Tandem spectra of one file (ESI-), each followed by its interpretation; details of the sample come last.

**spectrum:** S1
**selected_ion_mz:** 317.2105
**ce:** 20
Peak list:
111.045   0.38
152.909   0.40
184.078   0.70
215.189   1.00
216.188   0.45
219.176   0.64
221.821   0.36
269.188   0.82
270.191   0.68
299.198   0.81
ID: Ion formula probably C20H29O3-. A better scan would help confirm this. Much of the strong signal is not assigned to this ion. Retention time: 144 s.

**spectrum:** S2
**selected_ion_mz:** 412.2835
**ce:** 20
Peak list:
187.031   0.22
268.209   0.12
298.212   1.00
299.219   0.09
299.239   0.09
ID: Ranked ion formulas (unconfirmed): C21H38N3O5- 0.17. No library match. Retention time: 144 s.

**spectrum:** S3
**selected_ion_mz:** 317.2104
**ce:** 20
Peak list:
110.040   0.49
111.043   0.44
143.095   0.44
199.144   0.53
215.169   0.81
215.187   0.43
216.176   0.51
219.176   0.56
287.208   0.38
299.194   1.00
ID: Ion formula probably C20H29O3-. A better scan would help confirm this. Much of the strong signal is not assigned to this ion. Retention time: 145 s.

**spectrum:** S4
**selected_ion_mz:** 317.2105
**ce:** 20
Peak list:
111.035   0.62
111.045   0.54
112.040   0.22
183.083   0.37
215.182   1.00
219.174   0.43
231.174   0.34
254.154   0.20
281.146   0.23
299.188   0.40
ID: Ion formula probably C20H29O3-. A better scan would help confirm this. Much of the strong signal is not assigned to this ion. Retention time: 145 s.

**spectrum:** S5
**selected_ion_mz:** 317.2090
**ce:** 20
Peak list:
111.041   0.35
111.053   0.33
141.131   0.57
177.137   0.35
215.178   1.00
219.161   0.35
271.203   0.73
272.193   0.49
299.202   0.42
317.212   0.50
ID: Ion formula probably C20H29O3-. A better scan would help confirm this. Much of the strong signal is not assigned to this ion. Retention time: 144 s.

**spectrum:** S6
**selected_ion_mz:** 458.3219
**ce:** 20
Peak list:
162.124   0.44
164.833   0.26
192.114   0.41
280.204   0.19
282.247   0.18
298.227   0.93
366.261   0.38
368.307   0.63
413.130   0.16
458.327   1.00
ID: Ranked ion formulas (unconfirmed): C23H44N3O6- 0.17. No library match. Retention time: 144 s.

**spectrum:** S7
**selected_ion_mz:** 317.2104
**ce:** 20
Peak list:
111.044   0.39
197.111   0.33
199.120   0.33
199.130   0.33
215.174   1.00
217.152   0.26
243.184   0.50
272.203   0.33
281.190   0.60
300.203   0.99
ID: Ion formula probably C20H29O3-. A better scan would help confirm this. Much of the strong signal is not assigned to this ion. Retention time: 145 s.

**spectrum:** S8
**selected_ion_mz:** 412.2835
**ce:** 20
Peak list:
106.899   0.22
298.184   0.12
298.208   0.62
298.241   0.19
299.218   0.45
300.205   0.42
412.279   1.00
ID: Ranked ion formulas (unconfirmed): C21H38N3O5- 0.13. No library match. Retention time: 145 s.

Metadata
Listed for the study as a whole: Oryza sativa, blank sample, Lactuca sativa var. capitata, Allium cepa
Acquired on: Waters Xevo G2 Q-Tof
Sample metadata: organism: Zingiber officinale; tissue: rhizome
Data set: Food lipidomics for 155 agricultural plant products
